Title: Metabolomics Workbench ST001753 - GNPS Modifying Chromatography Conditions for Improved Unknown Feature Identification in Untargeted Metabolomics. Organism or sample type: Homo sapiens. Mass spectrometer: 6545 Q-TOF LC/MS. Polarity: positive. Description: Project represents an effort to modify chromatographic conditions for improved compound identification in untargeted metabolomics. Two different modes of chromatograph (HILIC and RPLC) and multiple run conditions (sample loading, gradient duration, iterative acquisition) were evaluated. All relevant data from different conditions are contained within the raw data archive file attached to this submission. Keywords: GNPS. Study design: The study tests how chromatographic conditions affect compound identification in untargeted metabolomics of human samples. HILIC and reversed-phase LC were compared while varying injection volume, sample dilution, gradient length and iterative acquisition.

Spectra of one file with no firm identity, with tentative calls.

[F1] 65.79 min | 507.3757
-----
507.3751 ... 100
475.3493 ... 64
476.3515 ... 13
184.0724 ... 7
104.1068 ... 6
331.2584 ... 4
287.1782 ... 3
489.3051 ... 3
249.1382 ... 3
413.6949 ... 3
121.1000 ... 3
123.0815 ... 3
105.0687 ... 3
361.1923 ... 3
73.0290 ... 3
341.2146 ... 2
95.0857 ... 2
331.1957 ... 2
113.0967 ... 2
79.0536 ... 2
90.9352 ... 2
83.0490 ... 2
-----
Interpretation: Ion formula probably C27H52N2NaO5+. Confidence 0.59.
Possible structures for C27H52N2O5 [M+Na]+ (probability): CCCCCCCCCCCCCC=CC(O)C(CO)NC(=O)CCCCCCNC(=O)OC (38%) | not listed (62%)
Fragment ions: m/z 104.1068 C5H14NO+ | m/z 121.1000 C9H13+ | m/z 331.2584 C17H35N2O4+ | m/z 475.3493 C26H48N2NaO4+ loss of CH4O | m/z 507.3751 precursor

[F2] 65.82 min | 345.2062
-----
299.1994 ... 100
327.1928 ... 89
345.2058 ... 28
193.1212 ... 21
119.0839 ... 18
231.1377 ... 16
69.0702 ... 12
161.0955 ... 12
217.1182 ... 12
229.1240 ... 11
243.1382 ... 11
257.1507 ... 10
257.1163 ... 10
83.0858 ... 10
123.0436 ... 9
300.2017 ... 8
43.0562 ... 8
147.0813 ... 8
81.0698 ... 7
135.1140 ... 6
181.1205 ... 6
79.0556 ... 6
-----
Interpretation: [M+H]+ of C21H28O4; best candidate, uncertain: 11-Nor-9-carboxy-.DELTA.9-THC, CCCCCc1cc(O)c2c(c1)OC(C)(C)C1CCC(C(=O)O)=CC21. Confidence 0.60.
Possible structures for C21H28O4 [M+H]+ (probability): 11-Nor-9-carboxy-.DELTA.9-THC, CCCCCc1cc(O)c2c(c1)OC(C)(C)C1CCC(C(=O)O)=CC21 (60%) | C=C(C)C1CCC(C(=O)O)=CC1c1c(O)cc(CCCCC)cc1O (14%) | not listed (26%)
Fragment ions: m/z 69.0702 C5H9+ | m/z 81.0698 C6H9+ | m/z 83.0858 C6H11+ | m/z 123.0436 C7H7O2+ | m/z 161.0955 C11H13O+ | m/z 193.1212 C12H17O2+ | m/z 231.1377 C15H19O2+ | m/z 243.1382 C16H19O2+ | m/z 257.1163 C16H17O3+ loss of C5H12O | m/z 299.1994 C20H27O2+ loss of CH2O2 | m/z 345.2058 precursor

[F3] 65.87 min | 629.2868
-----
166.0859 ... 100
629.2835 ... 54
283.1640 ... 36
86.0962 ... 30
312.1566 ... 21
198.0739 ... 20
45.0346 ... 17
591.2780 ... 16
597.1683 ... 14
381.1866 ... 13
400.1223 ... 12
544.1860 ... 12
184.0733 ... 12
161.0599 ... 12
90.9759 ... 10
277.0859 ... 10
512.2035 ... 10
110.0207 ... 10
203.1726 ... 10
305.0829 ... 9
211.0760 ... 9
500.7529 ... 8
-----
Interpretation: Fragments with one fitting formula: 86.0962 C5H12N+.

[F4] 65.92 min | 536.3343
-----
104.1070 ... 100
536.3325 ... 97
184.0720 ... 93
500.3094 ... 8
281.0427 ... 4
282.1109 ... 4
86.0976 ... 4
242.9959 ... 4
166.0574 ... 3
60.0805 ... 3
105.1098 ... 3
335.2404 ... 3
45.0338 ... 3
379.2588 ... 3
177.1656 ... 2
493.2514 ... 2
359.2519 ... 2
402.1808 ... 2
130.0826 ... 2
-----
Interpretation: Tentatively the lipid LPC 18:2;O (C26H50NO8P, [M+H]+). Confidence 0.91.
Fragment ions: m/z 104.1070 C5H14NO+ | m/z 184.0720 C5H15NO4P+ | m/z 536.3325 precursor

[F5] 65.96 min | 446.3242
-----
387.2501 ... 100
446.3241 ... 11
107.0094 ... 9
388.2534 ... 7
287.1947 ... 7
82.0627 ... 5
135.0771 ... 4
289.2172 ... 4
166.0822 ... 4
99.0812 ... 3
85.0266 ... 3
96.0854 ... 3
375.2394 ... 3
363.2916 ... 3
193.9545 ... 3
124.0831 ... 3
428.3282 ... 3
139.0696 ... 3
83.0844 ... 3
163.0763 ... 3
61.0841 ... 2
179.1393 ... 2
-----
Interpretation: Tentatively the lipid CAR 18:2 (C25H45NO4, [M+Na]+). Confidence 0.58.
Fragment ions: m/z 82.0627 C3H9NNa+ | m/z 107.0094 C4H4NaO2+ | m/z 135.0771 C7H12NaO+ | m/z 387.2501 C22H36NaO4+ loss of C3H9N | m/z 446.3241 precursor

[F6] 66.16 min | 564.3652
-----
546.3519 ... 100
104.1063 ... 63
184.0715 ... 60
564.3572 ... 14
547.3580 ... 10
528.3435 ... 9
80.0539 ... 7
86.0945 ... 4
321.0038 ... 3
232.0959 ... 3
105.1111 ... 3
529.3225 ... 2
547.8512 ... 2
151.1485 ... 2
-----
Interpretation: The ion is C28H55NO8P+.

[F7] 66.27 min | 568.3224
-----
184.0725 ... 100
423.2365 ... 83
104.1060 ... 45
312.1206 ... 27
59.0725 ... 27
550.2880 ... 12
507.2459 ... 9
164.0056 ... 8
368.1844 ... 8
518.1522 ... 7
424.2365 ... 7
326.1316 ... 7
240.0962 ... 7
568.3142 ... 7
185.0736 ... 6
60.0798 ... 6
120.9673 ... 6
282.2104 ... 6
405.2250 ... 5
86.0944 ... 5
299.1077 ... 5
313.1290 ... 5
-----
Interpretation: Tentatively the lipid PC 18:1;O2 (C26H50NO10P, [M+H]+). Confidence 0.56.
Fragment ions: m/z 60.0798 C3H10N+ | m/z 104.1060 C5H14NO+ | m/z 120.9673 C2H2O4P+ | m/z 184.0725 C5H15NO4P+ | m/z 312.1206 C11H23NO7P+ | m/z 423.2365 C23H35O7+ | m/z 550.2880 C26H47O10P+•

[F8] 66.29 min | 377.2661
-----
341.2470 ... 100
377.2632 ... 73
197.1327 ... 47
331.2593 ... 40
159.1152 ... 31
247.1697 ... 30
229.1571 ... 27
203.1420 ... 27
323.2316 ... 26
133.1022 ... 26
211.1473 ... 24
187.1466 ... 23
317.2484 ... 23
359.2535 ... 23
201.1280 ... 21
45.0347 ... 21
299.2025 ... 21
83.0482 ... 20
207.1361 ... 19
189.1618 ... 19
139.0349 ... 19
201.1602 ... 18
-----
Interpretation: Precursor loses CH2O2 to 331.2593.

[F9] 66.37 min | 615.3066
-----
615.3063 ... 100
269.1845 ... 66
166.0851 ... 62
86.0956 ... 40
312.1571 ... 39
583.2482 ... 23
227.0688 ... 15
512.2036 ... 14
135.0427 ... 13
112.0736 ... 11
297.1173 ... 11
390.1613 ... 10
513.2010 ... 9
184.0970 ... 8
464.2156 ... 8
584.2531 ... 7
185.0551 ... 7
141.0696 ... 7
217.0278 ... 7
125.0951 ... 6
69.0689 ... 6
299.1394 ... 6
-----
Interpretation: Fragments with one fitting formula: 141.0696 C11H9+, 86.0956 C5H12N+.

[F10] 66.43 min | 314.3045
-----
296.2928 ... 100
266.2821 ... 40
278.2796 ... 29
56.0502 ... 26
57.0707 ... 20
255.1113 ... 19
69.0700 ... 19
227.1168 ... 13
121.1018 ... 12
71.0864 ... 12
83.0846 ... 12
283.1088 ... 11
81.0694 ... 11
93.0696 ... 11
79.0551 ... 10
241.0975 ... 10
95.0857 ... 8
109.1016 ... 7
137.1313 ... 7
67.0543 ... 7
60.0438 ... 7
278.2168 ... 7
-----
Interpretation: The ion is C19H40NO2+.

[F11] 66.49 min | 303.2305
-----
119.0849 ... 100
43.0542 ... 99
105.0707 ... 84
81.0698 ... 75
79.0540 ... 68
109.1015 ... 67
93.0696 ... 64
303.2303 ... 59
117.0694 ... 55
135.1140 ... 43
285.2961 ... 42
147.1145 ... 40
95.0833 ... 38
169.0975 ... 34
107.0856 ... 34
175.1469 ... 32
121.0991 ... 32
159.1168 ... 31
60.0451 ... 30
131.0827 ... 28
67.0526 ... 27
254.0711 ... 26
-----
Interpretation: The ion is C20H31O2+.

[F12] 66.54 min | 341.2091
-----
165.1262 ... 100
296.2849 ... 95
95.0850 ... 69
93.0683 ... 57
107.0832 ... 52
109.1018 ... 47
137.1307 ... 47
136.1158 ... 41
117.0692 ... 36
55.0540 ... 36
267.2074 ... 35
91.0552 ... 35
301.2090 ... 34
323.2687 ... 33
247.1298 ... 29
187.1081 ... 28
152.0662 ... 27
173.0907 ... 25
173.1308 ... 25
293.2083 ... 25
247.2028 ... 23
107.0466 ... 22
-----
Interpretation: Fragments with one fitting formula: 117.0692 C9H9+, 95.0850 C7H11+, 55.0540 C4H7+.

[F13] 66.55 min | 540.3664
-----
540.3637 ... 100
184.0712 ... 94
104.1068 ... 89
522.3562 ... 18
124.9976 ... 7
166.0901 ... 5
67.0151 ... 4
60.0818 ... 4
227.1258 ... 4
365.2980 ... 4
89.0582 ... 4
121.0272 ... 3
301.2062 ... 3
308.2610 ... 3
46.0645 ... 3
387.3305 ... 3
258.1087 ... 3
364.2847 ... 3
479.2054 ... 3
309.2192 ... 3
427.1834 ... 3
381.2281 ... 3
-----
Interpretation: The ion is C26H55NO8P+. Class: Glycerophospholipids. A better scan would help confirm this. Confidence 0.98.
Fragment ions: m/z 104.1068 C5H14NO+ | m/z 522.3562 C26H53NO7P+ loss of H2O | m/z 540.3637 precursor

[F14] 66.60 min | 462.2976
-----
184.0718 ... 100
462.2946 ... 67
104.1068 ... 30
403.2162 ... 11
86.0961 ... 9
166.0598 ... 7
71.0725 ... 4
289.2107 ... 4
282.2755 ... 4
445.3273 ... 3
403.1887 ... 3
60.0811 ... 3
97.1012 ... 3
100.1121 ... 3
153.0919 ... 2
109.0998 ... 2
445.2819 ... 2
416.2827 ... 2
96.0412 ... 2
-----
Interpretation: Ion formula probably C23H45NO6P+.

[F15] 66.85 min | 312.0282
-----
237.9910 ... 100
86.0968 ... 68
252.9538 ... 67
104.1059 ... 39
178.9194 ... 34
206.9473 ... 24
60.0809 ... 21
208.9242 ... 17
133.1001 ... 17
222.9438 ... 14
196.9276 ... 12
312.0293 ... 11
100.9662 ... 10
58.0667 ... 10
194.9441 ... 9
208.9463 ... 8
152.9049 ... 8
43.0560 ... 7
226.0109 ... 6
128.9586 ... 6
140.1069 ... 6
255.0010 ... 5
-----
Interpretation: Precursor loses C3H9N to 252.9538. Fragments with one fitting formula: 86.0968 C5H12N+, 60.0809 C3H10N+.

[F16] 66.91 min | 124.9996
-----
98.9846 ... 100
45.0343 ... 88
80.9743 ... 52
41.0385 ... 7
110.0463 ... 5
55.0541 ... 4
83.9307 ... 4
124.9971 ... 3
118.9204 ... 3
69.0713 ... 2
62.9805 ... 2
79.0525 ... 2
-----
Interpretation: Ion formula probably C2H6O4P+. The call may need more than this one scan. Confidence 0.83.
Possible structures (probability): O=P1(O)OCCO1 as [M+H]+ (28%) | 2-Hydroxyethyl phosphate, O=P(O)(O)OCCO as [M+H-H2O]+ (6%) | not listed (66%)
Fragment ions: m/z 45.0343 C2H5O+ loss of HPO3 | m/z 80.9743 H2O3P+ loss of C2H4O | m/z 98.9846 H4O4P+ loss of C2H2

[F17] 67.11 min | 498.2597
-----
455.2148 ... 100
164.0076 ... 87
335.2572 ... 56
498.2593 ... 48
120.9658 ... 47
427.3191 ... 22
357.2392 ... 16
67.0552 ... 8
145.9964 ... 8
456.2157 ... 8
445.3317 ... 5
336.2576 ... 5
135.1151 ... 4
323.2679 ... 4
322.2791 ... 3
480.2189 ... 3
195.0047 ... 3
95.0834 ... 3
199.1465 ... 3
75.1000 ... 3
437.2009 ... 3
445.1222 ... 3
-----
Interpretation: Likely formula C23H42NO7P ([M+Na]+, ion C23H42NNaO7P+). Class: Glycerophospholipids. Confidence 0.96.
Fragment ions: m/z 145.9964 C2H6NNaO3P+ | m/z 164.0076 C2H8NNaO4P+ | m/z 335.2572 C21H35O3+ | m/z 357.2392 C21H34NaO3+ | m/z 455.2148 C21H37NaO7P+ loss of C2H5N | m/z 498.2593 precursor

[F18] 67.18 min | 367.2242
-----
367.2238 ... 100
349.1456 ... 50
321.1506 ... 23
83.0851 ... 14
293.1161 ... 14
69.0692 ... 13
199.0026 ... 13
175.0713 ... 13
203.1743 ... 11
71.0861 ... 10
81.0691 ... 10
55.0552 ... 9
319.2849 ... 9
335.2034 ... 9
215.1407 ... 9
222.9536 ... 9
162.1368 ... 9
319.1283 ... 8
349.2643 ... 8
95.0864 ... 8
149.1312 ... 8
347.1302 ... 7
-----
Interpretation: Fragments with one fitting formula: 83.0851 C6H11+, 81.0691 C6H9+, 69.0692 C5H9+.

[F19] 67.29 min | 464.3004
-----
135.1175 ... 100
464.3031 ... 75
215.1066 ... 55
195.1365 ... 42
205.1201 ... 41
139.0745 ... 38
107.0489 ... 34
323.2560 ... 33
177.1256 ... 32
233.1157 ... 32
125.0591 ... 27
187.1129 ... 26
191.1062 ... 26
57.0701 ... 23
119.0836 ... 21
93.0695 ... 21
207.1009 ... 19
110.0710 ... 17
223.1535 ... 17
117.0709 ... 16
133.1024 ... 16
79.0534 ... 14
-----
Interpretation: Fragments with one fitting formula: 125.0591 C7H9O2+, 110.0710 C5H8N3+, 107.0489 C7H7O+, 93.0695 C7H9+, 57.0701 C4H9+.

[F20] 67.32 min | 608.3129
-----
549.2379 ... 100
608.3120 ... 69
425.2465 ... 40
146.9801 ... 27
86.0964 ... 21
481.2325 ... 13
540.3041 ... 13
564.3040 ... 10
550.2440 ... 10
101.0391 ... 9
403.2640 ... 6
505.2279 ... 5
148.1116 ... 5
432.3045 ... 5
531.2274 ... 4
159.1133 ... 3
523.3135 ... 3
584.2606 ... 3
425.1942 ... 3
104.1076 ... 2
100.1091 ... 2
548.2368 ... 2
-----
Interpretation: Precursor loses C3H9N to 549.2379. Fragments with one fitting formula: 148.1116 C10H14N+, 86.0964 C5H12N+.

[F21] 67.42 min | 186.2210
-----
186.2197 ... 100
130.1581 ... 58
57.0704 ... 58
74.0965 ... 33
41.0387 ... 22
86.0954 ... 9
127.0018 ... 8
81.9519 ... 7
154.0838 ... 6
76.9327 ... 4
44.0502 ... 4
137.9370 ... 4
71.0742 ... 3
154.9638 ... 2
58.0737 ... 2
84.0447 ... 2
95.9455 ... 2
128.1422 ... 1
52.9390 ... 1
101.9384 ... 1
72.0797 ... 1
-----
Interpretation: Candidate ion formulas, none certain: C12H28N+ (47% of fragment height). The first would be C12H27N as [M+H]+. If C12H28N+: peaks explained: 130.1581 C8H20N+, 86.0954 C5H12N+, 74.0965 C4H12N+, 57.0704 C4H9+, 44.0502 C2H6N+, 41.0387 C3H5+. Precursor loses C4H8 to 130.1581.

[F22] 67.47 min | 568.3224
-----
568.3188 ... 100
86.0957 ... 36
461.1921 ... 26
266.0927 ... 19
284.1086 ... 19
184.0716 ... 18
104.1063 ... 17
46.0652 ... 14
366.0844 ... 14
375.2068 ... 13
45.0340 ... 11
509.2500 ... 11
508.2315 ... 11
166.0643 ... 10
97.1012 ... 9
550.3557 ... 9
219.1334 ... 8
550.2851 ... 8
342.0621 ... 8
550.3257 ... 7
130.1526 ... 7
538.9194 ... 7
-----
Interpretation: Precursor loses C3H9N to 509.2500. Fragments with one fitting formula: 104.1063 C5H14NO+, 97.1012 C7H13+, 86.0957 C5H12N+, 46.0652 C2H8N+, 45.0340 C2H5O+.
